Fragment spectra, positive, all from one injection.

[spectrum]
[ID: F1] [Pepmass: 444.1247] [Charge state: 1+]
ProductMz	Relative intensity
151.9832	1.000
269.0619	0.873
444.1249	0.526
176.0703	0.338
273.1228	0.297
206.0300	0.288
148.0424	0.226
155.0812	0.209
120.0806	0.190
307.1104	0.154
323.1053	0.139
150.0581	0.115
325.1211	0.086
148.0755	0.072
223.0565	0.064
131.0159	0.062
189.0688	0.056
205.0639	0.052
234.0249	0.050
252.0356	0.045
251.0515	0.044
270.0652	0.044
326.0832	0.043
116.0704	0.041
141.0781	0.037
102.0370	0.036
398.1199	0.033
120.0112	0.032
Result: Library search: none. Ranked ion formulas (unconfirmed): C18H26N3O6S2+ (100% of fragment height). Top candidate: [M+H]+ of C18H25N3O6S2. Under C18H26N3O6S2+: fragment formulas: 326.0832 C10H20N3O5S2+, 325.1211 C15H21N2O4S+, 323.1053 C15H19N2O4S+, 307.1104 C15H19N2O3S+, 273.1228 C15H17N2O3+, 252.0356 C8H14NO4S2+, 234.0249 C8H12NO3S2+, 206.0300 C7H12NO2S2+, 189.0688 C7H13N2O2S+, 176.0703 C10H10NO2+, 155.0812 C7H11N2O2+, 151.9832 C3H6NO2S2+, 150.0581 C5H12NO2S+, 148.0755 C9H10NO+, 148.0424 C5H10NO2S+, 131.0159 C5H7O2S+, 120.0806 C8H10N+, 116.0704 C5H10NO2+. Eluted at 132 s.

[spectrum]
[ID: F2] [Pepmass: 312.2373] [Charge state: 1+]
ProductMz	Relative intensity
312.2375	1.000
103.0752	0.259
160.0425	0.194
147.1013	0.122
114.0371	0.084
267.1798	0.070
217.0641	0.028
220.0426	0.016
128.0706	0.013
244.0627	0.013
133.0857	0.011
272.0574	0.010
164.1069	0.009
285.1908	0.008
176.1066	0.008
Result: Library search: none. No confident formula. Precursor loses C2H7N to 267.1798. Small ions: 103.0752 C5H11O2+. Eluted at 149 s.

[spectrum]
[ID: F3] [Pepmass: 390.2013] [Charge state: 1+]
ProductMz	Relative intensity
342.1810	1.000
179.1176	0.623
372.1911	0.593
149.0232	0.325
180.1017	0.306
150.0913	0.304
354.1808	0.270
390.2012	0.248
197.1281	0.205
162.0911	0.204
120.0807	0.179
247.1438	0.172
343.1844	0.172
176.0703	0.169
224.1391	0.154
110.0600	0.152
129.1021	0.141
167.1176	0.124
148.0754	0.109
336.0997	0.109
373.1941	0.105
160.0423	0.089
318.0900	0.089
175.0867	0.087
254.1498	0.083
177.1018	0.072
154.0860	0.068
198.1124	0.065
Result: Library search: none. Ranked ion formulas (unconfirmed): C20H28N3O5+ (89% of fragment height). Top candidate: [M+H]+ of C20H27N3O5. Under C20H28N3O5+: fragment formulas: 372.1911 C20H26N3O4+, 354.1808 C20H24N3O3+, 342.1810 C19H24N3O3+, 254.1498 C12H20N3O3+, 247.1438 C14H19N2O2+, 224.1391 C11H18N3O2+, 198.1124 C10H16NO3+, 197.1281 C10H17N2O2+, 180.1017 C10H14NO2+, 179.1176 C10H15N2O+, 177.1018 C10H13N2O+, 176.0703 C10H10NO2+, 175.0867 C10H11N2O+, 167.1176 C9H15N2O+, 162.0911 C10H12NO+, 154.0860 C8H12NO2+, 150.0913 C9H12NO+, 149.0232 C8H5O3+, 148.0754 C9H10NO+, 129.1021 C6H13N2O+, 120.0807 C8H10N+, 110.0600 C6H8NO+. Precursor loses H2O to 372.1911, 2 H2O to 354.1808. Eluted at 158 s.

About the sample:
Organism: Mus musculus
Instrument: Q Exactive
Preparation in this study: Culture extracted with methanol-water (1:1), fractionated by C18 reversed-phase chromatography; fractions analysed on Q Exactive, ESI positive, C18 column, sulfadimethoxine internal standard.
Sample: extract: methanol-water (1:1), C18 fractions; material: primary neuronal culture; method: Q Exactive, C18 reverse phase, ESI positive, data-dependent MS/MS
Dataset: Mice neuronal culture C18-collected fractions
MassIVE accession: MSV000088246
